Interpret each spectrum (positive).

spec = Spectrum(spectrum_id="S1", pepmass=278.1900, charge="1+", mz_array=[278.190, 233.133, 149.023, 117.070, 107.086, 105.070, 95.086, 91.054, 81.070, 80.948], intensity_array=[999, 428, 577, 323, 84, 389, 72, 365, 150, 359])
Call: The ion is C20H24N+. Likely class: Dibenzocycloheptenes. Confidence 1.00. Observed at 2.9 min.
Peak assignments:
  m/z 81.070 C6H9+
  m/z 91.054 C7H7+
  m/z 95.086 C7H11+
  m/z 105.070 C8H9+
  m/z 107.086 C8H11+
  m/z 117.070 C9H9+
  m/z 233.133 C18H17+
  m/z 278.190 precursor

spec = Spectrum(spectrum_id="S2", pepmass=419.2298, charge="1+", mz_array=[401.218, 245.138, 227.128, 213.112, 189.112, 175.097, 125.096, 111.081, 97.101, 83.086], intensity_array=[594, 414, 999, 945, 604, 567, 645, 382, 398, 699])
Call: Best ion formula, uncertain: C20H35O9+. Observed at 2.9 min.
Peak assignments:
  m/z 83.086 C6H11+
  m/z 97.101 C7H13+
  m/z 111.081 C7H11O+
  m/z 125.096 C8H13O+
  m/z 175.097 C8H15O4+
  m/z 189.112 C9H17O4+
  m/z 213.112 C11H17O4+
  m/z 227.128 C12H19O4+
  m/z 245.138 C12H21O5+
  m/z 401.218 C20H33O8+

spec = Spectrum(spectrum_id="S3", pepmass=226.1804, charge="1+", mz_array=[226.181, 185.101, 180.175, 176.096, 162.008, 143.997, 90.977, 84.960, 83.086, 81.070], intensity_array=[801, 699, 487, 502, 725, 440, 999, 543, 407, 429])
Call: The ion is C13H24NO2+. This scan alone may not settle the call. Observed at 2.9 min.

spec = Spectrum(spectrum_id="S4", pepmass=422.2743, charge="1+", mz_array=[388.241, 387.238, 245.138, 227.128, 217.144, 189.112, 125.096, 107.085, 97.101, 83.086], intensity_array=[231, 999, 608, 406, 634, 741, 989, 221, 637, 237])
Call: Best ion formula, uncertain: C20H40NO8+. Observed at 3.0 min.
Peak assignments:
  m/z 83.086 C6H11+
  m/z 97.101 C7H13+
  m/z 107.085 C8H11+
  m/z 125.096 C8H13O+
  m/z 189.112 C9H17O4+
  m/z 217.144 C11H21O4+
  m/z 227.128 C12H19O4+
  m/z 245.138 C12H21O5+
  m/z 387.238 C20H35O7+

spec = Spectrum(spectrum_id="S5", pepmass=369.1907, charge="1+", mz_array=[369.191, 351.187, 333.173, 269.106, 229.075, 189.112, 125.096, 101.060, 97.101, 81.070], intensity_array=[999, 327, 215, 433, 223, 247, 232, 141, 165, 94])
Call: Low-mass fragments fit 97.101 C7H13+, 81.070 C6H9+. Formula: undetermined. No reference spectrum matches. Observed at 3.0 min.

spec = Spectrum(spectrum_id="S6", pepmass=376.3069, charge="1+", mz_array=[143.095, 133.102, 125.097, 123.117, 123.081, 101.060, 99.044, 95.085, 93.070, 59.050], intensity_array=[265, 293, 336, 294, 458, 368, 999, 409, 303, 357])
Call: Best ion formula, uncertain: C20H42NO5+. This scan alone may not settle the call. Confidence 0.76. Observed at 3.0 min.
Peak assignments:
  m/z 59.050 C3H7O+
  m/z 93.070 C7H9+
  m/z 95.085 C7H11+
  m/z 99.044 C5H7O2+
  m/z 101.060 C5H9O2+
  m/z 123.081 C8H11O+
  m/z 123.117 C9H15+
  m/z 125.097 C8H13O+
  m/z 133.102 C10H13+

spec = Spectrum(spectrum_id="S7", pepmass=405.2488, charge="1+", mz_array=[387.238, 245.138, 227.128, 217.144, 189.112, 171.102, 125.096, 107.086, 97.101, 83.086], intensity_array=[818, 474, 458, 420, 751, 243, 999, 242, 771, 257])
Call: Best ion formula, uncertain: C20H37O8+. Observed at 3.0 min.
Peak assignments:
  m/z 83.086 C6H11+
  m/z 97.101 C7H13+
  m/z 107.086 C8H11+
  m/z 125.096 C8H13O+
  m/z 171.102 C9H15O3+
  m/z 189.112 C9H17O4+
  m/z 217.144 C11H21O4+
  m/z 227.128 C12H19O4+
  m/z 245.138 C12H21O5+
  m/z 387.238 C20H35O7+

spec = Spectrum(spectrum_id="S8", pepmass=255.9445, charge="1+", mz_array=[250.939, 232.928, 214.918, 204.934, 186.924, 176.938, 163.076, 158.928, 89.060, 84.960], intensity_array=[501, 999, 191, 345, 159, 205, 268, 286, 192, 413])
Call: Reads as inorganic or metal-containing ion. Confidence 0.80. Observed at 3.0 min.

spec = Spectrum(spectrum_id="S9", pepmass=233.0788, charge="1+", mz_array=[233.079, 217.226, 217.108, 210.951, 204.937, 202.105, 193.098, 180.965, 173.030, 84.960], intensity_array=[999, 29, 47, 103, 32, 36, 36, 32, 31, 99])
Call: The ion is C11H14NaO4+. This scan alone may not settle the call. Observed at 3.0 min.

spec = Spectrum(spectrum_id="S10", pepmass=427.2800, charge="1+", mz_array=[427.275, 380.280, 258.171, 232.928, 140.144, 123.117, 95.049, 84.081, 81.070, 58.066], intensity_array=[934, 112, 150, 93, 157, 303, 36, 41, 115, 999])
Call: Low-mass fragments fit 140.144 C9H18N+, 123.117 C9H15+, 81.070 C6H9+, 58.066 C3H8N+. Candidate ion formulas, none certain: C22H39N2O6+ (score 0.30, explains 83%). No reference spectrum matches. Observed at 3.0 min.

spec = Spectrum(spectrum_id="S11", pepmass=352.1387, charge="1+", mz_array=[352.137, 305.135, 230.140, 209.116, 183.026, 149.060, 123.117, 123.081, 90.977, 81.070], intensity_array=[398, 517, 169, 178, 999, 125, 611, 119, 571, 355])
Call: Neutral losses: C8H13NO5 to 149.060. Low-mass fragments fit 123.117 C9H15+, 81.070 C6H9+. Formula: undetermined. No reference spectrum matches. Observed at 3.0 min.

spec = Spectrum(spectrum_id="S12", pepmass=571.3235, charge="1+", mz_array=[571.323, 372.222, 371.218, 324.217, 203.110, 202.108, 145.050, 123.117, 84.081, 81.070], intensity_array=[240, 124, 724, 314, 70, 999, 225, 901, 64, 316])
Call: Low-mass fragments fit 123.117 C9H15+, 84.081 C5H10N+, 81.070 C6H9+. Formula: undetermined. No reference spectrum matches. Observed at 3.0 min.

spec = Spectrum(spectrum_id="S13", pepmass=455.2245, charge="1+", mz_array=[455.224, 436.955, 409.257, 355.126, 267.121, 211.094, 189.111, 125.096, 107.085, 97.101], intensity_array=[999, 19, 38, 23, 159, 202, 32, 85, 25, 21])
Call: Best ion formula, uncertain: C21H36NaO9+. Observed at 3.1 min.
Peak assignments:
  m/z 97.101 C7H13+
  m/z 107.085 C8H11+
  m/z 125.096 C8H13O+
  m/z 189.111 C9H17O4+
  m/z 211.094 C9H16NaO4+
  m/z 267.121 C12H20NaO5+
  m/z 455.224 precursor

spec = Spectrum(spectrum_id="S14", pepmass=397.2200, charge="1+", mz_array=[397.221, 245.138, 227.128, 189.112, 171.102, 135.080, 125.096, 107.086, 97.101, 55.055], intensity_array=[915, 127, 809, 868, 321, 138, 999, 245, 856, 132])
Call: Low-mass fragments fit 107.086 C8H11+, 97.101 C7H13+, 55.055 C4H7+. Candidate ion formulas, none certain: C21H33O7+ (score 0.15, explains 97%); C19H34NaO7+ (score 0.08, explains 97%). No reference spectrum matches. Observed at 3.1 min.

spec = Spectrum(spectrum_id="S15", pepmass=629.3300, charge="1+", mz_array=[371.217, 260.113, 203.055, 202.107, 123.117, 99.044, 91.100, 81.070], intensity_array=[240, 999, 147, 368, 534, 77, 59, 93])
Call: Best ion formula, uncertain: C30H49N2O12+. Confidence 0.70. Observed at 3.1 min.
Peak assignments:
  m/z 81.070 C6H9+
  m/z 99.044 C5H7O2+
  m/z 123.117 C9H15+
  m/z 202.107 C9H16NO4+
  m/z 203.055 C8H11O6+
  m/z 260.113 C11H18NO6+
  m/z 371.217 C18H31N2O6+

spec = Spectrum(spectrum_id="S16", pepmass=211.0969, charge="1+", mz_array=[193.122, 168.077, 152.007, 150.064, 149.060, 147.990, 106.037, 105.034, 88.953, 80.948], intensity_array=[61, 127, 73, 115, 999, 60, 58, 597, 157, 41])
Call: [M+H]+ of C11H14O4; best candidate, uncertain: 2-(2-Hydroxyethoxy)ethyl benzoate, O=C(OCCOCCO)c1ccccc1. Likely class: Benzene and substituted derivatives. Confidence 0.56. Observed at 3.1 min.
Ranked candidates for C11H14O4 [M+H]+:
  2-(2-Hydroxyethoxy)ethyl benzoate, O=C(OCCOCCO)c1ccccc1: 0.56
  not listed: 0.44
Peak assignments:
  m/z 105.034 C7H5O+
  m/z 149.060 C9H9O2+

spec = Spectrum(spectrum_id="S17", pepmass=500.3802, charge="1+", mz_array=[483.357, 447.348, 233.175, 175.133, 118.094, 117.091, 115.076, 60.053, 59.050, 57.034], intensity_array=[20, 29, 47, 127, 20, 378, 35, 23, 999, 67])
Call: [M+NH4]+ of C24H50O9, probably PPG (8), CC(O)COC(C)COC(C)COC(C)COC(C)COC(C)COC(C)COC(C)CO. Likely class: Organooxygen compounds. Confidence 0.72. Observed at 3.1 min.
Ranked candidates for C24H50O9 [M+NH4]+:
  PPG (8), CC(O)COC(C)COC(C)COC(C)COC(C)COC(C)COC(C)COC(C)CO: 0.72
  CC(O)COC(C)COC(C)COC(C)COCC(C)OCC(C)OCC(C)OCC(C)O: 0.06
  not listed: 0.22
Peak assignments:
  m/z 57.034 C3H5O+
  m/z 59.050 C3H7O+
  m/z 117.091 C6H13O2+
  m/z 175.133 C9H19O3+
  m/z 233.175 C12H25O4+

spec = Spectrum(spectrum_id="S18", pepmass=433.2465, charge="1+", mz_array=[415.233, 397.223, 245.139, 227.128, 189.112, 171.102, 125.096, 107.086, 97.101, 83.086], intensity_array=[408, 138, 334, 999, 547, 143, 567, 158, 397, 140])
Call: Probably not a sample metabolite as such: magnesium adduct ion, MgC18H39N3O5S+. Confidence 0.54. Observed at 3.1 min.

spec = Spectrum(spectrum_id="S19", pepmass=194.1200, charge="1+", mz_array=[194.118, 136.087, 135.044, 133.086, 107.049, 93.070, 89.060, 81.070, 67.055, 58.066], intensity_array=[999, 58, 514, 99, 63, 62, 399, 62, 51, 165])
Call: Ion C11H16NO2+, likely [M+H]+ of C11H15NO2; structure open. Confidence 0.76. Observed at 3.1 min.
Ranked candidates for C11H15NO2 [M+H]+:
  Butyl 4-aminobenzoate, CCCCOC(=O)c1ccc(N)cc1: 0.20
  pentyl pyridine-4-carboxylate, CCCCCOC(=O)c1ccncc1: 0.04
  not listed: 0.76
Peak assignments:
  m/z 58.066 C3H8N+
  m/z 67.055 C5H7+
  m/z 81.070 C6H9+
  m/z 93.070 C7H9+
  m/z 107.049 C7H7O+
  m/z 135.044 C8H7O2+
  m/z 194.118 precursor

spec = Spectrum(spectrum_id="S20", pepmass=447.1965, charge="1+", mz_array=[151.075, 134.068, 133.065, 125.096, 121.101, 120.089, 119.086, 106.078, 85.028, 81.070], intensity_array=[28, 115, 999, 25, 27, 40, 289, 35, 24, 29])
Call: Low-mass fragments fit 119.086 C9H11+. Candidate ion formulas, none certain: C19H31N2O10+ (score 0.11, explains 97%). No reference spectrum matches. Observed at 3.2 min.

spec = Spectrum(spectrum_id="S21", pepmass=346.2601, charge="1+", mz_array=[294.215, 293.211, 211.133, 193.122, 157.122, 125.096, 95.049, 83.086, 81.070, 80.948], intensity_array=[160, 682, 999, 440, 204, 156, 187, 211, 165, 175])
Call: Ion C18H36NO5+, likely [M+NH4]+ of C18H32O5; structure open. Confidence 0.97. Observed at 3.2 min.
Peak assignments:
  m/z 81.070 C6H9+
  m/z 83.086 C6H11+
  m/z 95.049 C6H7O+
  m/z 125.096 C8H13O+
  m/z 157.122 C9H17O2+
  m/z 293.211 C18H29O3+

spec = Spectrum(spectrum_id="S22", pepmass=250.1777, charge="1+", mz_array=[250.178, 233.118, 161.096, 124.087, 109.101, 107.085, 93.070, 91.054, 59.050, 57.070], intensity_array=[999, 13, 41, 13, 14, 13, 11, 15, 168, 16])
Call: Ion C13H25NNaO2+, likely [M+Na]+ of C13H25NO2; structure open. This ion alone may not settle the call. Confidence 0.79. Observed at 3.2 min.
Peak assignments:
  m/z 57.070 C4H9+
  m/z 59.050 C3H7O+
  m/z 91.054 C7H7+
  m/z 93.070 C7H9+
  m/z 107.085 C8H11+
  m/z 109.101 C8H13+
  m/z 250.178 precursor

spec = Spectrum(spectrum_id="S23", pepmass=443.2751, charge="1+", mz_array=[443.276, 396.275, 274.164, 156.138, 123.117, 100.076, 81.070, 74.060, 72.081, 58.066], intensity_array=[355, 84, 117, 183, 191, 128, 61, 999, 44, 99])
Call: Ion C22H39N2O7+, likely [M+H]+ of C22H38N2O7; structure open. Confidence 0.77. Observed at 3.2 min.
Peak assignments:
  m/z 58.066 C3H8N+
  m/z 72.081 C4H10N+
  m/z 74.060 C3H8NO+
  m/z 81.070 C6H9+
  m/z 100.076 C5H10NO+
  m/z 123.117 C9H15+
  m/z 156.138 C9H18NO+
  m/z 274.164 C13H24NO5+
  m/z 443.276 precursor

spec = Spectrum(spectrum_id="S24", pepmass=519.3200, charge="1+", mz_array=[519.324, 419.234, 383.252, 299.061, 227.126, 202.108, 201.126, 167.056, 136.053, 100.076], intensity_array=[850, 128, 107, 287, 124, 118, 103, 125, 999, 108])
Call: Formula: undetermined. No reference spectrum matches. Observed at 3.2 min.

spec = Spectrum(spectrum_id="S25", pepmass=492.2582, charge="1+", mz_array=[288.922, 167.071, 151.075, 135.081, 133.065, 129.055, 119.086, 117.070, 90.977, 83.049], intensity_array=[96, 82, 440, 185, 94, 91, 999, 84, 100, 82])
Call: Low-mass fragments fit 119.086 C9H11+, 117.070 C9H9+. Candidate ion formulas, none certain: C26H38NO8+ (score 0.22, explains 76%). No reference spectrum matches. Observed at 3.2 min.

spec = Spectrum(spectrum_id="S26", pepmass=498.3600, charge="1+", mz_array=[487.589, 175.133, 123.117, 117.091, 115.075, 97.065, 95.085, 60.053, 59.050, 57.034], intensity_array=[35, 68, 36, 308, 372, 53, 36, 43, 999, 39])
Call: Ion C24H52NO9+, likely [M+NH4]+ of C24H48O9; structure open. Likely class: Organooxygen compounds. Confidence 0.88. Observed at 3.2 min.
Peak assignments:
  m/z 59.050 C3H7O+
  m/z 97.065 C6H9O+
  m/z 115.075 C6H11O2+
  m/z 117.091 C6H13O2+
  m/z 175.133 C9H19O3+

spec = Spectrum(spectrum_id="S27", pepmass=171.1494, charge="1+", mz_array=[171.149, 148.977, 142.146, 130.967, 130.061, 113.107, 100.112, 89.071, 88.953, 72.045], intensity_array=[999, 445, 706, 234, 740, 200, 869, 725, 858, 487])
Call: Ion C9H19N2O+, likely [M+H]+ of C9H18N2O; structure open. Confidence 0.89. Observed at 3.2 min.
Ranked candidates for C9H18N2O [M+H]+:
  3-Cyclohexyl-1,1-dimethylurea, CN(C)C(=O)NC1CCCCC1: 0.32
  1-Cyclohexyl-3-ethylurea, CCNC(=O)NC1CCCCC1: 0.04
  not listed: 0.64
Peak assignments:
  m/z 72.045 C3H6NO+
  m/z 89.071 C3H9N2O+
  m/z 100.112 C6H14N+
  m/z 113.107 C6H13N2+
  m/z 171.149 precursor

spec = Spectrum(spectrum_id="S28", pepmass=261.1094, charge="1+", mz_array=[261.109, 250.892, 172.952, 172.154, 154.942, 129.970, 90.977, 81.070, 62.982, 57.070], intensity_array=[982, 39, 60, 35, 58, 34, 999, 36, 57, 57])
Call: Reads as inorganic or metal-containing ion. Confidence 0.80. Observed at 3.2 min.

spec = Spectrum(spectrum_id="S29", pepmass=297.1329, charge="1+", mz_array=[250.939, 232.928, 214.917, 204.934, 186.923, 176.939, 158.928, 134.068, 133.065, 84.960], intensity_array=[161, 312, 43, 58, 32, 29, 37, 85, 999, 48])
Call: Ion C15H21O6+, likely [M+H]+ of C15H20O6; structure open. Confidence 0.86. Observed at 3.2 min.
Peak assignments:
  m/z 133.065 C9H9O+

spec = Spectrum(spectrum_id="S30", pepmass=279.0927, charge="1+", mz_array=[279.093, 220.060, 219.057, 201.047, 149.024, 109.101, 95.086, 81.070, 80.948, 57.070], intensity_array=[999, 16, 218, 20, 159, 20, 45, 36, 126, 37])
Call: The ion is C18H16OP+. Observed at 3.2 min.

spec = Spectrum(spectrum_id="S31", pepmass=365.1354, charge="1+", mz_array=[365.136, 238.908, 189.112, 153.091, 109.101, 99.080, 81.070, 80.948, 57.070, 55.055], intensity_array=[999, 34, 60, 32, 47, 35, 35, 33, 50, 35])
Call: Best ion formula, uncertain: C20H22NaO5+. This scan alone may not settle the call. Confidence 0.64. Observed at 3.2 min.
Peak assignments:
  m/z 55.055 C4H7+
  m/z 57.070 C4H9+
  m/z 81.070 C6H9+
  m/z 99.080 C6H11O+
  m/z 109.101 C8H13+
  m/z 153.091 C9H13O2+
  m/z 189.112 C9H17O4+
  m/z 365.136 precursor

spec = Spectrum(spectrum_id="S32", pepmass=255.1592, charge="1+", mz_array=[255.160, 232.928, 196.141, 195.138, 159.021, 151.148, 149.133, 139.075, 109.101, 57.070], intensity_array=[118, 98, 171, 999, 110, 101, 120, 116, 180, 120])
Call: Ion C14H23O4+, likely [M+H]+ of C14H22O4; structure open. Confidence 0.88. Observed at 3.2 min.
Peak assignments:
  m/z 57.070 C4H9+
  m/z 109.101 C8H13+
  m/z 139.075 C8H11O2+
  m/z 149.133 C11H17+
  m/z 151.148 C11H19+
  m/z 195.138 C12H19O2+
  m/z 255.160 precursor

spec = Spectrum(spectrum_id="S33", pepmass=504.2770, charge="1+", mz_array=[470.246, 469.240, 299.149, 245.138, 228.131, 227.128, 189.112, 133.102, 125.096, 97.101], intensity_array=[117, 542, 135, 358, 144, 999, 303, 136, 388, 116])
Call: Best ion formula, uncertain: C24H42NO10+. Observed at 3.2 min.
Peak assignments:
  m/z 97.101 C7H13+
  m/z 125.096 C8H13O+
  m/z 133.102 C10H13+
  m/z 189.112 C9H17O4+
  m/z 227.128 C12H19O4+
  m/z 245.138 C12H21O5+
  m/z 299.149 C15H23O6+

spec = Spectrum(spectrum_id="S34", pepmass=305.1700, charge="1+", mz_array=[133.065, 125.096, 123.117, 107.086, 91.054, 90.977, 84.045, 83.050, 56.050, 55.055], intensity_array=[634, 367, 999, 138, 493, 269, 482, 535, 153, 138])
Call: Low-mass fragments fit 123.117 C9H15+, 107.086 C8H11+, 91.054 C7H7+, 84.045 C4H6NO+, 83.050 C5H7O+, 56.050 C3H6N+, 55.055 C4H7+. Possible markers: 91.054 (benzyl or tropylium), 84.045 (glutamate or glutamine fragment). Candidate ion formulas, none certain: C13H25N2O6+ (score 0.18, explains 84%). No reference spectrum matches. Observed at 3.2 min.

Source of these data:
MS platform: Q Exactive
Sample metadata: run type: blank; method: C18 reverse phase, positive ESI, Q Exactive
Tags: SEED, untargeted metabolomics, fecal
